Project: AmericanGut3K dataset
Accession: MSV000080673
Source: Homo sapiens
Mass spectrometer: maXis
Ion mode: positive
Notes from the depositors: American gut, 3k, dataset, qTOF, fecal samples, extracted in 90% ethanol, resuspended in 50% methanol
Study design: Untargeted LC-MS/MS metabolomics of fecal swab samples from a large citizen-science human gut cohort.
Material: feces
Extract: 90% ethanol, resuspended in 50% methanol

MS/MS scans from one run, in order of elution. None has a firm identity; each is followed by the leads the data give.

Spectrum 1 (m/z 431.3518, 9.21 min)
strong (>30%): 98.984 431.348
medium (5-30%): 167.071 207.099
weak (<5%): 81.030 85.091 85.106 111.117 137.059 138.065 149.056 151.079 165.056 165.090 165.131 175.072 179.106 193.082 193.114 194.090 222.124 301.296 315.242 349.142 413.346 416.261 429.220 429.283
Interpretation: Best ion formula, uncertain: C28H47O3+. A better scan would help confirm this. Some main peaks are unassigned, so the spectrum may be mixed.

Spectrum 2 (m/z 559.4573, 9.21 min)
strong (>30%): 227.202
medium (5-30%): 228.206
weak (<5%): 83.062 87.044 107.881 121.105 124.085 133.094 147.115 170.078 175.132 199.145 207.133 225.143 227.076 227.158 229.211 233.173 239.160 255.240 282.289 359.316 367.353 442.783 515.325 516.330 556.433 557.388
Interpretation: Best ion formula, uncertain: C32H63O7+. A better scan would help confirm this.

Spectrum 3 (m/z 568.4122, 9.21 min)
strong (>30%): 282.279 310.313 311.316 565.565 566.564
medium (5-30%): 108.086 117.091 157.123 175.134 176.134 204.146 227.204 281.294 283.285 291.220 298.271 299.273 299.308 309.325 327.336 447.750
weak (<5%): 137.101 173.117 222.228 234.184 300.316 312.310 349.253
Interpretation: Small ions: 157.123 C9H17O2+, 117.091 C6H13O2+. No formula scored well. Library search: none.
